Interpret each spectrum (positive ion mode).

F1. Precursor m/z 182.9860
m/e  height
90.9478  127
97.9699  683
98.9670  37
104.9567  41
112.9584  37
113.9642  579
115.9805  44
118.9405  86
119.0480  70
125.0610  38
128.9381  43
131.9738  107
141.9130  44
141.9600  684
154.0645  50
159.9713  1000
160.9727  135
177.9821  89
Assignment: Likely inorganic or metal-containing ion. Eluted at 31 s.

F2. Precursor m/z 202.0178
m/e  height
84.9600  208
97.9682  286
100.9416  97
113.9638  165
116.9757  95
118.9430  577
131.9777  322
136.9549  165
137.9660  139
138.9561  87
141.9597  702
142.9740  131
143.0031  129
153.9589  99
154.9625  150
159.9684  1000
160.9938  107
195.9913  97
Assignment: Likely inorganic or metal-containing ion. Eluted at 43 s.

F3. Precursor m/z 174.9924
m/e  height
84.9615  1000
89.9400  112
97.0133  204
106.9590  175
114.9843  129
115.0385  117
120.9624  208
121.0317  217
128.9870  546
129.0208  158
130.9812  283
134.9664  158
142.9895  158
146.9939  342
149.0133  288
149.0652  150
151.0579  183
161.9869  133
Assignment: Neutral losses: CH2O2 to 128.9870. Eluted at 59 s.

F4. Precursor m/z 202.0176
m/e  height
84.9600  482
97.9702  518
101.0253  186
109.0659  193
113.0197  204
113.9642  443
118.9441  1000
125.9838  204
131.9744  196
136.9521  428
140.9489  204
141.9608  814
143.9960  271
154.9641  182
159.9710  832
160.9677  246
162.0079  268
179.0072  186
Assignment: Likely inorganic or metal-containing ion. Eluted at 117 s.

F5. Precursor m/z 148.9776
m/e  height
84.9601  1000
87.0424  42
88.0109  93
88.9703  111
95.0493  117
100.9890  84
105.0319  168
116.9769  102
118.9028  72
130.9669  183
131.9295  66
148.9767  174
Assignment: Reads as iron adduct ion (FeC2H7NO3+). Eluted at 123 s.

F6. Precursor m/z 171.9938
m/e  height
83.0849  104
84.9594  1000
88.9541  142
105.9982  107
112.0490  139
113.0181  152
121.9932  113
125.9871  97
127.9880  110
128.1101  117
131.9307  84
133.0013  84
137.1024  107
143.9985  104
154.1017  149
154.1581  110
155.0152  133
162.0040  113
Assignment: Neutral losses: CO to 143.9985. Eluted at 131 s.

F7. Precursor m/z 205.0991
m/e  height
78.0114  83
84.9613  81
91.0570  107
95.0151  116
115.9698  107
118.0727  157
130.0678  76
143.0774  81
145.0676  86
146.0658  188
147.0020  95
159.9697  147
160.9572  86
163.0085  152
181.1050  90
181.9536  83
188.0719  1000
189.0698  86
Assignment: Likely Tryptophan, NC(Cc1c[nH]c2ccccc12)C(=O)O (C11H12N2O2, [M+H]+). Class: Indoles and derivatives. This scan alone may not settle the call. Eluted at 151 s.
Structure candidates for C11H12N2O2 [M+H]+, most likely first: Tryptophan, NC(Cc1c[nH]c2ccccc12)C(=O)O 0.78 | other 0.22

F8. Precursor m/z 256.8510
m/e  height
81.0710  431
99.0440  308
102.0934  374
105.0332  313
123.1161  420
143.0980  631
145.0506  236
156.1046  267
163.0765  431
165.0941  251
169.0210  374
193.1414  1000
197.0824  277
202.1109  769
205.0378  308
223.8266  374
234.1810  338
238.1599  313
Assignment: Unassigned. Eluted at 160 s.

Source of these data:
MS platform: maXis
Sample: run type: blank
Dataset: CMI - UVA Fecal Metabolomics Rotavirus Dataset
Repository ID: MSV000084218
